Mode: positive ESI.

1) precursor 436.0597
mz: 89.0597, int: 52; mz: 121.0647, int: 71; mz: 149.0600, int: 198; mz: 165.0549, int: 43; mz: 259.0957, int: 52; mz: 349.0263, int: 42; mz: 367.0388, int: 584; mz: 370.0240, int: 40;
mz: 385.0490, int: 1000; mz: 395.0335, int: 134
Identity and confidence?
Low-mass fragments fit 121.0647 C8H9O+, 89.0597 C4H9O2+. No confident formula. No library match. Eluted at 3.7 min.

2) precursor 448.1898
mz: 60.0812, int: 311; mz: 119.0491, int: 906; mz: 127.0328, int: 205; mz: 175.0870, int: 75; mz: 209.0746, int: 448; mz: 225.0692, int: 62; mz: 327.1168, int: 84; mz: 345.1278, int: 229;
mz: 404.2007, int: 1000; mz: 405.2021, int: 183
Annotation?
Losses from the precursor: CO2 to 404.2007. Candidate ion formulas, none certain: C22H30N3O5S+ 0.75. Top candidate: [M+H]+ of C22H29N3O5S. If C22H30N3O5S+: peaks explained: 404.2007 C21H30N3O3S+, 345.1278 C18H21N2O3S+, 327.1168 C18H19N2O2S+, 209.0746 C10H13N2OS+, 175.0870 C10H11N2O+, 127.0328 C5H7N2S+, 119.0491 C8H7O+, 60.0812 C3H10N+. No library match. Eluted at 3.4 min.

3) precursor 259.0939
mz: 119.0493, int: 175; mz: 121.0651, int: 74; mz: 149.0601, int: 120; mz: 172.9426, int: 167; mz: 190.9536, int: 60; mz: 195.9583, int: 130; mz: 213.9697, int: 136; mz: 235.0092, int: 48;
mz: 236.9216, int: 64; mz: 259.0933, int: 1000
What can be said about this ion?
Low-mass fragments fit 121.0651 C8H9O+. No confident formula. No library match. Eluted at 3.7 min.

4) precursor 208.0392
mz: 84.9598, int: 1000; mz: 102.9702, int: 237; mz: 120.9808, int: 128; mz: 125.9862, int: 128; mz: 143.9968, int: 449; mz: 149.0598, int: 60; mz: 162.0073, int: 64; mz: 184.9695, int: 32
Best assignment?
Reads as calcium adduct ion (CaC7H10N3O2+). (p = 0.80). Eluted at 3.7 min.

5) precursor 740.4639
mz: 70.0652, int: 34; mz: 73.9027, int: 33; mz: 87.0440, int: 167 [C4H7O2+]; mz: 89.0597, int: 1000 [C4H9O2+]; mz: 131.0701, int: 62 [C6H11O3+]; mz: 133.0859, int: 505 [C6H13O3+]; mz: 148.1649, int: 33; mz: 177.1120, int: 146 [C8H17O4+];
mz: 524.4583, int: 38; mz: 619.2438, int: 40
Which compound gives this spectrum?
Likely HO-PEG16-OH, OCCOCCOCCOCCOCCOCCOCCOCCOCCOCCOCCOCCOCCOCCOCCOCCO (C32H66O17, [M+NH4]+). Class: Organooxygen compounds. (p = 0.83). Eluted at 3.3 min.
Ranked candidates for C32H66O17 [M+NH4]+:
  HO-PEG16-OH, OCCOCCOCCOCCOCCOCCOCCOCCOCCOCCOCCOCCOCCOCCOCCOCCO, p=0.83
  other, p=0.17

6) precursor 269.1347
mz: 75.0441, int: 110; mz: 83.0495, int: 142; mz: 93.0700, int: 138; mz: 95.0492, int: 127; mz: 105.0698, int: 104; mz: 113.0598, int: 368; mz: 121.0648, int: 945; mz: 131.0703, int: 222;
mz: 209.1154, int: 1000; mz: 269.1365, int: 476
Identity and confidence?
Low-mass fragments fit 131.0703 C6H11O3+, 113.0598 C6H9O2+, 105.0698 C8H9+, 93.0700 C7H9+, 83.0495 C5H7O+, 75.0441 C3H7O2+. No confident formula. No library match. Eluted at 3.4 min.

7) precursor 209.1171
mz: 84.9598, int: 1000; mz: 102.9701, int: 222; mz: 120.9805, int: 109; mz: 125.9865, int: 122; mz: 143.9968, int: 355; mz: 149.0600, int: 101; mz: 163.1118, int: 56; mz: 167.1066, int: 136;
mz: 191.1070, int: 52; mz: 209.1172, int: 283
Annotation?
Composition C12H17O3+; not identified further. A better scan would help confirm this. Much of the strong signal is not assigned to this ion. Eluted at 3.5 min.

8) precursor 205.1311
mz: 60.0449, int: 219 [C2H6NO+ (C8H12NNa lost)]; mz: 84.9597, int: 53; mz: 113.9634, int: 139; mz: 139.9819, int: 44; mz: 141.9781, int: 45; mz: 146.0602, int: 137; mz: 146.9616, int: 45; mz: 178.1203, int: 586 [C9H17NNaO+ (HCN lost)];
mz: 188.0704, int: 152; mz: 205.1314, int: 1000 [C10H18N2NaO+ (precursor)]
Which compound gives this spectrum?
Composition C10H18N2NaO+; not identified further. A better scan would help confirm this. (p = 0.93). Eluted at 3.4 min.

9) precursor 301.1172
mz: 89.0598, int: 54; mz: 133.0865, int: 48; mz: 227.0817, int: 57 [C13H11N2O2+ (C3H6O2 lost)]; mz: 227.1181, int: 116 [C14H15N2O+ (C2H2O3 lost)]; mz: 237.9077, int: 57; mz: 240.0894, int: 63; mz: 255.1126, int: 1000 [C15H15N2O2+ (CH2O2 lost)]; mz: 256.1179, int: 72;
mz: 283.1059, int: 51; mz: 301.1187, int: 158 [C16H17N2O4+ (precursor)]
Identity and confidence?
Likely formula C16H16N2O4 ([M+H]+, ion C16H17N2O4+). (p = 0.81). Eluted at 3.5 min.
Ranked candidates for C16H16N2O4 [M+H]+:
  C=CC1=C(C)C(=CC2=C(C)C(=CCC(=O)O)C(=O)N2)NC1=O (in silico), p=0.05
  C=CC1=C(C)C(=O)NC1=CC1=C(C)C(=CCC(=O)O)C(=O)N1 (in silico), p=0.05
  other, p=0.90

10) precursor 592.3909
mz: 59.0492, int: 62 [C3H7O+]; mz: 87.0440, int: 182 [C4H7O2+]; mz: 89.0597, int: 1000 [C4H9O2+]; mz: 133.0859, int: 705 [C6H13O3+]; mz: 154.9112, int: 51; mz: 177.1109, int: 148; mz: 230.7335, int: 54; mz: 250.3105, int: 48
What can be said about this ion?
Likely formula C26H54O13 ([M+NH4]+, ion C26H58NO13+). Class: Organooxygen compounds. (p = 0.82). Eluted at 3.4 min.
Ranked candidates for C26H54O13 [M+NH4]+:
  CCOCCOCCOCCOCCOCCOCCOCCOCCOCCOCCOCCOCCO, p=0.16
  OCCOCCOCCOCCOCCOCCCCOCCOCCOCCOCCOCCOCCO, p=0.09
  other, p=0.75

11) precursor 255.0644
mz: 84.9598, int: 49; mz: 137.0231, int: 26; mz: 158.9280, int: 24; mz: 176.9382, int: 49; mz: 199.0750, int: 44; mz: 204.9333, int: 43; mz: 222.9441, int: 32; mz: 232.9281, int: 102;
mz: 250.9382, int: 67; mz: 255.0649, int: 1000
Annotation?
Reads as inorganic or metal-containing ion. (p = 0.80). Eluted at 3.6 min.

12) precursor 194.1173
mz: 58.0656, int: 164 [C3H8N+ (C8H8O2 lost)]; mz: 89.0598, int: 31; mz: 107.0491, int: 25 [C7H7O+ (C4H9NO lost)]; mz: 135.0439, int: 549 [C8H7O2+ (C3H9N lost)]; mz: 136.0474, int: 20; mz: 194.1175, int: 1000 [C11H16NO2+ (precursor)]
What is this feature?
Tentatively (4-carboxyphenyl)methyl-trimethylazanium, C[N+](C)(C)Cc1ccc(C(=O)O)cc1 (C11H16NO2, [M]+). (p = 0.58). Eluted at 3.6 min.
Ranked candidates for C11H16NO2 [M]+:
  (4-carboxyphenyl)methyl-trimethylazanium, C[N+](C)(C)Cc1ccc(C(=O)O)cc1, p=0.58
  (3-carboxyphenyl)methyl-trimethylazanium, C[N+](C)(C)Cc1cccc(C(=O)O)c1, p=0.06
  other, p=0.36

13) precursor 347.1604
mz: 80.9479, int: 46; mz: 101.0233, int: 109 [C4H5O3+]; mz: 215.1179, int: 1000 [C13H15N2O+ (C5H8O4 lost)]; mz: 216.1213, int: 64; mz: 269.1283, int: 62 [C16H17N2O2+ (C2H6O3 lost)]; mz: 301.1539, int: 41 [C17H21N2O3+ (CH2O2 lost)]; mz: 315.1340, int: 104 [C17H19N2O4+ (CH4O lost)]; mz: 347.1588, int: 237 [C18H23N2O5+ (precursor)]
Annotation?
Likely formula C18H22N2O5 ([M+H]+, ion C18H23N2O5+). (p = 0.90). Eluted at 3.7 min.

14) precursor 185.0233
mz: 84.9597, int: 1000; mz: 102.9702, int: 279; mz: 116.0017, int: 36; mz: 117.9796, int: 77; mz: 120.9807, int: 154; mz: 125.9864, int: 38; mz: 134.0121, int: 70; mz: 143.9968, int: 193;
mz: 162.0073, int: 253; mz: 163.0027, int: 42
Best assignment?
Reads as calcium adduct ion (CaC5H9N2O3+). (p = 0.93). Eluted at 3.7 min.

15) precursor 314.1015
mz: 84.9597, int: 55; mz: 105.0334, int: 155 [C7H5O+ benzoyl]; mz: 120.0807, int: 1000 [C8H10N+ phenylalanine immonium]; mz: 149.0231, int: 516 [C8H5O3+ (C9H11NO2 lost)]; mz: 149.0597, int: 807 [C9H9O2+ (C8H7NO3 lost)]; mz: 166.0862, int: 246 [C9H12NO2+ (C8H4O3 lost)]; mz: 227.1178, int: 66; mz: 250.0861, int: 198 [C16H12NO2+ (CH2O2 + H2O lost)];
mz: 255.1130, int: 46; mz: 287.1386, int: 123
Annotation?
Likely 2-[(1-carboxy-2-phenylethyl)carbamoyl]benzoic acid, O=C(O)c1ccccc1C(=O)NC(Cc1ccccc1)C(=O)O (C17H15NO5, [M+H]+). Class: Carboxylic acids and derivatives. (p = 0.75). Eluted at 3.6 min.
Ranked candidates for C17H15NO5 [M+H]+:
  2-[(1-carboxy-2-phenylethyl)carbamoyl]benzoic acid, O=C(O)c1ccccc1C(=O)NC(Cc1ccccc1)C(=O)O, p=0.75
  other, p=0.25

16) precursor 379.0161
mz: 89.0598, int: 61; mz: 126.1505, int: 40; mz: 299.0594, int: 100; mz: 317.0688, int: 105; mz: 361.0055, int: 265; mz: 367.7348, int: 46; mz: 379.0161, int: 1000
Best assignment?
Losses from the precursor: H2O to 361.0055, SO3 to 299.0594. Low-mass fragments fit 89.0598 C4H9O2+. Often a marker: 89.0598 (polyethylene glycol unit); isomers are possible. No confident formula. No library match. Eluted at 3.5 min.

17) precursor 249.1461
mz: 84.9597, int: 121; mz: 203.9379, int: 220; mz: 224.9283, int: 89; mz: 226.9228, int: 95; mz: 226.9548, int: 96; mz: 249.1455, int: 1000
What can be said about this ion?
Reads as inorganic or metal-containing ion. (p = 0.80). Eluted at 3.5 min.

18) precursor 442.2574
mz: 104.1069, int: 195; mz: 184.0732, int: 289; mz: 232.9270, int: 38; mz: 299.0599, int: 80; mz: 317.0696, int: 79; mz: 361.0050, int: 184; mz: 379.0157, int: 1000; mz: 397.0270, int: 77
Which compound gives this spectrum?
Best ion formula, uncertain: C19H41NO8P+. Much of the strong signal is not assigned to this ion. Eluted at 3.5 min.

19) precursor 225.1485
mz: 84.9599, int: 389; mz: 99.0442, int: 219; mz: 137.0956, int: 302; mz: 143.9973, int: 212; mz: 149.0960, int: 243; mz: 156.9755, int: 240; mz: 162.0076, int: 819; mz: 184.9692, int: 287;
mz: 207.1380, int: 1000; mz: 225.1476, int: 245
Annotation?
Composition C13H21O3+; not identified further. A better scan would help confirm this. Eluted at 3.3 min.

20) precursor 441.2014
mz: 90.9764, int: 140; mz: 122.0712, int: 61; mz: 124.9811, int: 37; mz: 145.0290, int: 80 [C9H5O2+]; mz: 163.1521, int: 46; mz: 177.0545, int: 1000 [C10H9O3+ feruloyl acylium]; mz: 178.0579, int: 45; mz: 265.1541, int: 301 [C14H21N2O3+ (C10H8O3 lost)];
mz: 306.2646, int: 38; mz: 374.8408, int: 39
What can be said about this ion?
Likely Diferuloyl putrescine, COc1cc(C=CC(=O)NCCCCNC(=O)C=Cc2ccc(O)c(OC)c2)ccc1O (C24H28N2O6, [M+H]+). Class: Cinnamic acids and derivatives. A better scan would help confirm this. (p = 0.89). Eluted at 3.7 min.
Ranked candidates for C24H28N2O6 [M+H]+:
  Diferuloyl putrescine, COc1cc(C=CC(=O)NCCCCNC(=O)C=Cc2ccc(O)c(OC)c2)ccc1O, p=0.89
  other, p=0.11

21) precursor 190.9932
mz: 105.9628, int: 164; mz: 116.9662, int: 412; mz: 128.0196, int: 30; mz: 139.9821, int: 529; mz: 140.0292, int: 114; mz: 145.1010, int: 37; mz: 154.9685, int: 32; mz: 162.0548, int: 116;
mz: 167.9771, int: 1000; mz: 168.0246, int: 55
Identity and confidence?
Reads as inorganic or metal-containing ion. (p = 0.80). Eluted at 3.5 min.

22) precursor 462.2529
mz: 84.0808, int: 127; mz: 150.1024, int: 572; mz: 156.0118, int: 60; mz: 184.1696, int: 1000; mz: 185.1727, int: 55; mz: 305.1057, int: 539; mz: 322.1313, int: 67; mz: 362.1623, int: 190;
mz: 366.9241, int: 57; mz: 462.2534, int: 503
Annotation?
Low-mass fragments fit 150.1024 C8H12N3+, 84.0808 C5H10N+. No confident formula. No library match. Eluted at 3.6 min.

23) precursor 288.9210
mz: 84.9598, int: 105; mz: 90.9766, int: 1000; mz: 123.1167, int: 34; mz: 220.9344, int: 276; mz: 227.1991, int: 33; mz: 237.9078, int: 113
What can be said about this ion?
Reads as inorganic or metal-containing ion. (p = 0.80). Eluted at 3.5 min.

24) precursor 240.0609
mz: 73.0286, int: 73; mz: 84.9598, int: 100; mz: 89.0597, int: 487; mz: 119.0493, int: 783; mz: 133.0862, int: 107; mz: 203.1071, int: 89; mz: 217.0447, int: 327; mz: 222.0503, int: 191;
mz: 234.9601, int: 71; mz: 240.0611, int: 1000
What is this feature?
Losses from the precursor: H2O to 222.0503. Low-mass fragments fit 89.0597 C4H9O2+, 73.0286 C3H5O2+. Often a marker: 89.0597 (polyethylene glycol unit); isomers are possible. No confident formula. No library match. Eluted at 3.7 min.

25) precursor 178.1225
mz: 58.0655, int: 202 [C3H8N+ (C8H8O lost)]; mz: 88.0215, int: 98; mz: 91.0543, int: 136 [C7H7+ (C4H9NO lost)]; mz: 119.0492, int: 562 [C8H7O+ (C3H9N lost)]; mz: 128.9504, int: 28; mz: 131.9739, int: 28; mz: 146.9608, int: 28; mz: 155.9746, int: 93;
mz: 172.9522, int: 68; mz: 178.1225, int: 1000 [C11H16NO+ (precursor)]
Annotation?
Composition C11H16NO+; not identified further. A better scan would help confirm this. (p = 0.98). Eluted at 3.3 min.
Ranked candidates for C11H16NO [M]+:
  (2-formylphenyl)methyl-trimethylazanium, C[N+](C)(C)Cc1ccccc1C=O, p=0.30
  (3-formylphenyl)methyl-trimethylazanium, C[N+](C)(C)Cc1cccc(C=O)c1, p=0.25
  trimethyl(phenacyl)azanium, C[N+](C)(C)CC(=O)c1ccccc1, p=0.09
  (4-formylphenyl)methyl-trimethylazanium, C[N+](C)(C)Cc1ccc(C=O)cc1, p=0.07
  other, p=0.29

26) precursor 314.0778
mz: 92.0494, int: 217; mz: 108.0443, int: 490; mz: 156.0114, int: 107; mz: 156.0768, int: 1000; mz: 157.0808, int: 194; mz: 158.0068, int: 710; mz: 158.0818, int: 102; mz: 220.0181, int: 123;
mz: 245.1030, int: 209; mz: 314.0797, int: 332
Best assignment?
Low-mass fragments fit 158.0818 C7H12NO3+, 156.0768 C6H10N3O2+, 108.0443 C6H6NO+, 92.0494 C6H6N+. No confident formula. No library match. Eluted at 3.6 min.

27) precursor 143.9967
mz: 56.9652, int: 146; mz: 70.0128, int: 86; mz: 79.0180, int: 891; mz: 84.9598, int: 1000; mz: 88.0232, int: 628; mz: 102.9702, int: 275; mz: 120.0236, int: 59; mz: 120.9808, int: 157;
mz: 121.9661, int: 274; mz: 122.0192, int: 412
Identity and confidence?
Reads as inorganic or metal-containing ion. A better scan would help confirm this. (p = 0.78). Eluted at 3.6 min.

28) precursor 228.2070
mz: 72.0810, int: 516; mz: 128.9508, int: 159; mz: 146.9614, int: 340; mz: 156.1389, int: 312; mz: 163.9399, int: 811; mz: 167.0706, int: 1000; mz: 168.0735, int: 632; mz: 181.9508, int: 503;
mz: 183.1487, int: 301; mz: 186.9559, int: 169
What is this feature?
Best ion formula, uncertain: C12H26N3O+. A better scan would help confirm this. Eluted at 3.4 min.

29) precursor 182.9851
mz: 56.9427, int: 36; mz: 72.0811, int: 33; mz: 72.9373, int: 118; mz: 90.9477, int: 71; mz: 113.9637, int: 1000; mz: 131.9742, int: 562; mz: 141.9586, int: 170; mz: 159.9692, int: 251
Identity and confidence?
Reads as inorganic or metal-containing ion. (p = 0.80). Eluted at 3.5 min.

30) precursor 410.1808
mz: 85.0281, int: 43 [C4H5O2+]; mz: 190.0859, int: 45 [C11H12NO2+]; mz: 217.1213, int: 44 [C14H17O2+ (C6H11NO6 lost)]; mz: 218.1169, int: 364 [C13H16NO2+ (C7H12O6 lost)]; mz: 219.1220, int: 113; mz: 234.1488, int: 1000 [C14H20NO2+ (C6H8O6 lost)]; mz: 235.1507, int: 57; mz: 250.9388, int: 31;
mz: 410.1811, int: 287 [C20H28NO8+ (precursor)]
Annotation?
Likely formula C20H27NO8 ([M+H]+, ion C20H28NO8+). (p = 0.73). Eluted at 3.7 min.

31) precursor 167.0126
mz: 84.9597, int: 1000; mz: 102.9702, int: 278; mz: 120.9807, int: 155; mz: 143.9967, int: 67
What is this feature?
Reads as inorganic or metal-containing ion. (p = 0.80). Eluted at 3.6 min.

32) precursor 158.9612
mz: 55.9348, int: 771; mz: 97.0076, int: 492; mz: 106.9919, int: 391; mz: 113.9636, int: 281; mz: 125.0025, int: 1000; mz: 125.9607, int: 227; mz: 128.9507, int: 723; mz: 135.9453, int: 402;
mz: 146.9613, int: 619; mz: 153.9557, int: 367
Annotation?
Reads as inorganic or metal-containing ion. (p = 0.80). Eluted at 3.7 min.

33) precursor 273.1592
mz: 70.0654, int: 858 [C4H8N+]; mz: 116.0705, int: 438 [C5H10NO2+ (C11H11N lost)]; mz: 158.0965, int: 1000 [C11H12N+ (C5H9NO2 lost)]; mz: 164.9997, int: 331; mz: 210.1277, int: 295 [C15H16N+ (CH5NO2 lost)]; mz: 232.0051, int: 104; mz: 232.9280, int: 337; mz: 250.0161, int: 170;
mz: 250.9382, int: 223; mz: 273.1595, int: 532 [C16H21N2O2+ (precursor)]
Best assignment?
Best ion formula, uncertain: C16H21N2O2+. (p = 0.64). Eluted at 3.7 min.

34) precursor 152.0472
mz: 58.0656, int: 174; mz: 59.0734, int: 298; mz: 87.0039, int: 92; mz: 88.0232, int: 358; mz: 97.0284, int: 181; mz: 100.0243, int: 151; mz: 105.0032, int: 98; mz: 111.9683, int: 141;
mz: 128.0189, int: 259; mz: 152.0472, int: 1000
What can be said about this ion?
Best ion formula, uncertain: C6H11KNO+. This ion alone may not settle the call. Eluted at 3.4 min.
